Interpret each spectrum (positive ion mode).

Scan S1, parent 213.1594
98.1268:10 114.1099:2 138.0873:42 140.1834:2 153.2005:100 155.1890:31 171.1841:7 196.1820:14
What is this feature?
The ion is C11H21N2O2+. A better scan would help confirm this. Much of the strong signal is not assigned to this ion. Retention 74.5 min.

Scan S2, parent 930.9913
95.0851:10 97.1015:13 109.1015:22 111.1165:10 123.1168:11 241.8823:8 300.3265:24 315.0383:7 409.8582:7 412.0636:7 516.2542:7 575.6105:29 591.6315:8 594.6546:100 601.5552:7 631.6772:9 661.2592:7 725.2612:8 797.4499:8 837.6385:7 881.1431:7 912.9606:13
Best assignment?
Tentative composition C63H128NO2+. (p = 0.58). Retention 74.5 min.
Assigned peaks: 95.0851: C7H11+ | 97.1015: C7H13+ | 109.1015: C8H13+ | 111.1165: C8H15+ | 123.1168: C9H15+ | 300.3265: C19H42NO+ | 575.6105: C40H79O+ | 594.6546: C40H84NO+ | 631.6772: C44H87O+

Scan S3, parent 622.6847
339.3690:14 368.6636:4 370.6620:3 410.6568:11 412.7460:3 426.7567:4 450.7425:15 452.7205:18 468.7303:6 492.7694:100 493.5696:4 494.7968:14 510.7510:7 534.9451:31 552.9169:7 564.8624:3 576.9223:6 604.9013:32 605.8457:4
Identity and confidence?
The ion is C42H88NO+. A better scan would help confirm this. Retention 74.5 min.

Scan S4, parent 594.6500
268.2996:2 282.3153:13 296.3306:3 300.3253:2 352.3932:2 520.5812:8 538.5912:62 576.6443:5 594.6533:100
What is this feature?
Tentative composition C40H84NO+. Class: Organonitrogen compounds. (p = 0.85). Retention 74.6 min.
Assigned peaks: 282.3153: C19H40N+ | 296.3306: C20H42N+ | 520.5812: C36H74N+ (C4H10O lost) | 538.5912: C36H76NO+ (C4H8 lost) | 576.6443: C40H82N+ (H2O lost) | 594.6533: precursor
Chance of each structure for C40H83NO [M+H]+: CCCCCCCCCCCCCCCCCC[N+]([O-])(CCCCCCCCCCCCCCCCCC)C(C)(C)C (in silico) 0.05 | N-butyl-N-octadecyloctadecan-1-amine oxide, CCCCCCCCCCCCCCCCCC[N+]([O-])(CCCC)CCCCCCCCCCCCCCCCCC 0.05 | none of these 0.90

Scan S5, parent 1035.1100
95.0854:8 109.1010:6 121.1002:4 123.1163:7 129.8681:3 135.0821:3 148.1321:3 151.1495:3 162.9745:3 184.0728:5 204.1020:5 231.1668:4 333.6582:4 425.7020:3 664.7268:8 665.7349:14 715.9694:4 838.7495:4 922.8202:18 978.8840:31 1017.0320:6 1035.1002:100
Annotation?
Fragments with one fitting formula: 148.1321 C7H18NO2+, 123.1163 C9H15+, 109.1010 C8H13+, 95.0854 C7H11+. Retention 74.6 min.

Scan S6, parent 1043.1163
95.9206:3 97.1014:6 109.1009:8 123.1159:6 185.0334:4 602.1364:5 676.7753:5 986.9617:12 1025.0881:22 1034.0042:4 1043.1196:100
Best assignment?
Fragments with one fitting formula: 109.1009 C8H13+, 97.1014 C7H13+. Retention 74.6 min.

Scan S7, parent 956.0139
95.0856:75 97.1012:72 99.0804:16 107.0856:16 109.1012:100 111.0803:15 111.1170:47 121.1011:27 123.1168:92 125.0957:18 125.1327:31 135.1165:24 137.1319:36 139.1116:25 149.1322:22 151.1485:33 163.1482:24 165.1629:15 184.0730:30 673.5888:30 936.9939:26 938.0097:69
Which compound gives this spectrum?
Neutral losses: H2O to 938.0097. Fragments with one fitting formula: 163.1482 C12H19+, 151.1485 C11H19+, 149.1322 C11H17+, 137.1319 C10H17+, 135.1165 C10H15+, 125.1327 C9H17+, 123.1168 C9H15+, 121.1011 C9H13+, 111.1170 C8H15+, 109.1012 C8H13+, 107.0856 C8H11+, 97.1012 C7H13+, 95.0856 C7H11+. Retention 74.7 min.

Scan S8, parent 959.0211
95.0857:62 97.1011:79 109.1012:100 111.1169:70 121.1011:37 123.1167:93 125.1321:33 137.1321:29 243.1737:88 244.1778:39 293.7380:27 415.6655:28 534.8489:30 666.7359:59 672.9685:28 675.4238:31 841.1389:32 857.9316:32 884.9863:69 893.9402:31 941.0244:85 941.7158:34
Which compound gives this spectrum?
Tentative composition C65H132NO2+. Retention 74.7 min.

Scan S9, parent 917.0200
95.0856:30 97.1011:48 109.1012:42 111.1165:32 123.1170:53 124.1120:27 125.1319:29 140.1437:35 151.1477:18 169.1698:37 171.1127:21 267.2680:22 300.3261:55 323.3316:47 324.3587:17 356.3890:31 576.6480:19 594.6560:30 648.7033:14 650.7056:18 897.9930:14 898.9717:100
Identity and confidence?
Fragments with one fitting formula: 169.1698 C10H21N2+, 151.1477 C11H19+, 140.1437 C9H18N+, 125.1319 C9H17+, 124.1120 C8H14N+, 123.1170 C9H15+, 111.1165 C8H15+, 109.1012 C8H13+, 97.1011 C7H13+, 95.0856 C7H11+. Retention 74.8 min.

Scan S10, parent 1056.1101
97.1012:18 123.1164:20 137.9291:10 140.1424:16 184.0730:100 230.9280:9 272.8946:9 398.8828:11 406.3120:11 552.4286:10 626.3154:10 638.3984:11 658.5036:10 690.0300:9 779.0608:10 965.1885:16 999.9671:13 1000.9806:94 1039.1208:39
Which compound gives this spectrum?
Fragments with one fitting formula: 140.1424 C9H18N+, 123.1164 C9H15+, 97.1012 C7H13+. Retention 74.8 min.

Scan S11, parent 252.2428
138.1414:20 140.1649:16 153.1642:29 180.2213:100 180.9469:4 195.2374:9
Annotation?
The ion is C15H30N3+. A better scan would help confirm this. Much of the strong signal is not assigned to this ion. Retention 75.0 min.

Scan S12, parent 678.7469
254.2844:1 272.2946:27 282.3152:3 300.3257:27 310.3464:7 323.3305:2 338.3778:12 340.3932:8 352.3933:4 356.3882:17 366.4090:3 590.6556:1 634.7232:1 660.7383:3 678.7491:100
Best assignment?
Neutral losses: H2O to 660.7383. Candidate ion formulas, none certain: C46H96NO+ 0.87. If right, neutral C46H95NO, [M+H]+. Assuming C46H96NO+: assigned ions: 660.7383 C46H94N+, 366.4090 C25H52N+, 356.3882 C23H50NO+, 352.3933 C24H50N+, 340.3932 C23H50N+, 338.3778 C23H48N+, 323.3305 C22H43O+, 310.3464 C21H44N+, 300.3257 C19H42NO+, 282.3152 C19H40N+, 272.2946 C17H38NO+. Retention 75.0 min.

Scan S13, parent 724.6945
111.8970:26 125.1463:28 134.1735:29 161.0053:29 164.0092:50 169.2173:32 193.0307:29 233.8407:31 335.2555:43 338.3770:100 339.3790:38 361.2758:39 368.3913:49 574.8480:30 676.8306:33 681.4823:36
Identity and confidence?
Tentative composition C49H90NO2+. Retention 75.0 min.

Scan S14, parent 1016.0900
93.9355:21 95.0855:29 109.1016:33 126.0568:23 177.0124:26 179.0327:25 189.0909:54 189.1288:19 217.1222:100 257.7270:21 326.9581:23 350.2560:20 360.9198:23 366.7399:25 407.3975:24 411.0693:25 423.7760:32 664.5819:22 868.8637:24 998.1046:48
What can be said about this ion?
Fragments with one fitting formula: 109.1016 C8H13+, 95.0855 C7H11+. Retention 75.0 min.

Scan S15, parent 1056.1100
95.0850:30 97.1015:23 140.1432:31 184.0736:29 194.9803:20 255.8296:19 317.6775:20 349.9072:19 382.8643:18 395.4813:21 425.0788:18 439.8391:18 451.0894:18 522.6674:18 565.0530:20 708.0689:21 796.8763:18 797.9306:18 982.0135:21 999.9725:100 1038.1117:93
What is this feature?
Fragments with one fitting formula: 140.1432 C9H18N+, 97.1015 C7H13+, 95.0850 C7H11+. Retention 75.1 min.

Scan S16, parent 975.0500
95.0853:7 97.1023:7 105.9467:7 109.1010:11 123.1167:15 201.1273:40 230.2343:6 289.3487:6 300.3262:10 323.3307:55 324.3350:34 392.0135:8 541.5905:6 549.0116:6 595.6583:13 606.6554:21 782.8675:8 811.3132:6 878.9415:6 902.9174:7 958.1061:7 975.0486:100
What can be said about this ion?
Fragments with one fitting formula: 123.1167 C9H15+, 109.1010 C8H13+, 95.0853 C7H11+. Retention 75.1 min.

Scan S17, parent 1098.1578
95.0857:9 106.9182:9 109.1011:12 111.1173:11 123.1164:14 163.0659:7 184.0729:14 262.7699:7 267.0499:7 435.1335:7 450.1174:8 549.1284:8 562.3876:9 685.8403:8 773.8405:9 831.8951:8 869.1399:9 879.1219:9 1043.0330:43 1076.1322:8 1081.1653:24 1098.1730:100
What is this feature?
Fragments with one fitting formula: 123.1164 C9H15+, 111.1173 C8H15+, 109.1011 C8H13+, 95.0857 C7H11+. Retention 75.2 min.

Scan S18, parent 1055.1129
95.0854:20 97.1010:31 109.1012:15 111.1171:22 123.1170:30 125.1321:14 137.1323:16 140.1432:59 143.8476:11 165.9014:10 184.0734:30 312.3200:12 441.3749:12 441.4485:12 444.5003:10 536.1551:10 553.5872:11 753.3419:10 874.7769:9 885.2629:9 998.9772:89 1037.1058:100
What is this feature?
Neutral losses: H2O to 1037.1058. Fragments with one fitting formula: 140.1432 C9H18N+, 137.1323 C10H17+, 125.1321 C9H17+, 123.1170 C9H15+, 111.1171 C8H15+, 109.1012 C8H13+, 97.1010 C7H13+, 95.0854 C7H11+. Retention 75.2 min.

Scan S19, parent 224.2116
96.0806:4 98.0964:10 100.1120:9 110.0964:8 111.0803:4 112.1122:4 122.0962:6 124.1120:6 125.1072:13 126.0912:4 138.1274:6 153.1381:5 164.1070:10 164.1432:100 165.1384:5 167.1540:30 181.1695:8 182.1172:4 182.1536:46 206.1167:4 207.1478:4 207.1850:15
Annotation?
C13H26N3+; most likely C13H25N3 as [M+H]+. No structure assigned. (p = 0.87). Retention 75.2 min.
Assigned peaks: 98.0964: C6H12N+ (C7H14N2 lost) | 100.1120: C6H14N+ (C7H12N2 lost) | 110.0964: C7H12N+ (C6H14N2 lost) | 122.0962: C8H12N+ (C5H14N2 lost) | 124.1120: C8H14N+ (C5H12N2 lost) | 125.1072: C7H13N2+ (C6H13N lost) | 138.1274: C9H16N+ (C4H10N2 lost) | 153.1381: C9H17N2+ (C4H9N lost) | 164.1432: C11H18N+ (C2H8N2 lost) | 165.1384: C10H17N2+ (C3H9N lost) | 167.1540: C10H19N2+ (C3H7N lost) | 181.1695: C11H21N2+ (C2H5N lost) | 207.1850: C13H23N2+ (NH3 lost)
Chance of each structure for C13H25N3 [M+H]+: CC(C)C1N2CC3(C)CN1CC(C)(C2)C3N 0.11 | none of these 0.89

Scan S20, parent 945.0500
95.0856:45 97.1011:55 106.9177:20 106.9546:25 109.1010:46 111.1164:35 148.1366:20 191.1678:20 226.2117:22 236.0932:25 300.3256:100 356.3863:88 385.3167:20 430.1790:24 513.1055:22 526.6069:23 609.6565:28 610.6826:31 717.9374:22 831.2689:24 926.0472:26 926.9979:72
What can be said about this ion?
Fragments with one fitting formula: 111.1164 C8H15+, 109.1010 C8H13+, 97.1011 C7H13+, 95.0856 C7H11+. Retention 75.4 min.

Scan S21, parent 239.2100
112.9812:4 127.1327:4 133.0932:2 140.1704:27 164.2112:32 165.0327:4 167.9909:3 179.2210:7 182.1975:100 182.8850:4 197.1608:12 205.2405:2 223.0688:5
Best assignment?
The ion is C14H27N2O+. A better scan would help confirm this. Much of the strong signal is not assigned to this ion. Retention 75.5 min.

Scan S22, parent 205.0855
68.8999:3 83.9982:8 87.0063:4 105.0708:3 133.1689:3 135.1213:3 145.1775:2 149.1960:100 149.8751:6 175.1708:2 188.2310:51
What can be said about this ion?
Tentative composition C12H13O3+. A better scan would help confirm this. Much of the strong signal is not assigned to this ion. Retention 75.5 min.

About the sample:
Organism or sample type: Homo sapiens
Instrument: LTQ Orbitrap Velos
Study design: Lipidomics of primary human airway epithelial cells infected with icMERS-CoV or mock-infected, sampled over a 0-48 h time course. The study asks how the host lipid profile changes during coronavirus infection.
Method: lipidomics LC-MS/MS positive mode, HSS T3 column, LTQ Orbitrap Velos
Material: primary human airway epithelial cells
Treatment: mock infection
Time: 24 h
Data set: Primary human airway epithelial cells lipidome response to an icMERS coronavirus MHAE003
